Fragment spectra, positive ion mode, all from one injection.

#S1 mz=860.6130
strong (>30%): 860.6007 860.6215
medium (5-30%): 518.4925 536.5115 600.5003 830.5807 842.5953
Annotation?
Probably Hex2Cer 34:2;O2, C46H85NO13, as [M+H]+. Elutes at 7.7 min.
Peaks:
  518.4925 C34H64NO2+
  842.5953 C46H84NO12+ (H2O lost)
  860.6007 C46H86NO13+ (precursor)

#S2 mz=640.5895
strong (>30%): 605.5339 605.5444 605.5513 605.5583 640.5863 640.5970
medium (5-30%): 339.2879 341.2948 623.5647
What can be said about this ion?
Ion formula probably C39H78NO5+. Likely class: Glycerolipids. Elutes at 14.4 min.
Peaks:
  339.2879 C21H39O3+
  605.5444 C39H73O4+ (H2O + NH3 lost)
  605.5513 C39H73O4+ (H2O + NH3 lost)
  623.5647 C39H75O5+ (NH3 lost)
  640.5863 C39H78NO5+ (precursor)

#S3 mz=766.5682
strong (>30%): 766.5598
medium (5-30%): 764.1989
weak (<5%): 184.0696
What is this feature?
Ion formula probably C44H81NO7P+. A better scan would help confirm this. Elutes at 8.6 min.

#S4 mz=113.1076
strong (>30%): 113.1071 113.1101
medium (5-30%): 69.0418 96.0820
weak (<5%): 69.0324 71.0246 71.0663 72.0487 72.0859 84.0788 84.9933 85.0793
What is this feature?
Ion formula probably C6H13N2+. Elutes at 3.3 min.

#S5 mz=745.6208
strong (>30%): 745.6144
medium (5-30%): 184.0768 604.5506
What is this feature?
Ion C42H86N2O6P+, likely [M+H]+ of C42H85N2O6P; structure open. Elutes at 11.5 min.

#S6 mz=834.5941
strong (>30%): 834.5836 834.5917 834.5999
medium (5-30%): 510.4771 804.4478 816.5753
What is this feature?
Ion formula probably C44H84NO13+. A better scan would help confirm this. Elutes at 7.5 min.
Peaks:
  816.5753 C44H82NO12+ (H2O lost)
  834.5917 C44H84NO13+ (precursor)
  834.5999 C44H84NO13+ (precursor)

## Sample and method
Organism or sample type: Homo sapiens
Preparation in this study: Plasma lipid extraction; UPLC (ACQUITY H-Class) coupled to TripleTOF 5600 mass spectrometer.
Material: plasma
Dataset: Comparable plasma lipid changes in patients with high-grade cervical intraepithelial neoplasia and patients with cervical cancer
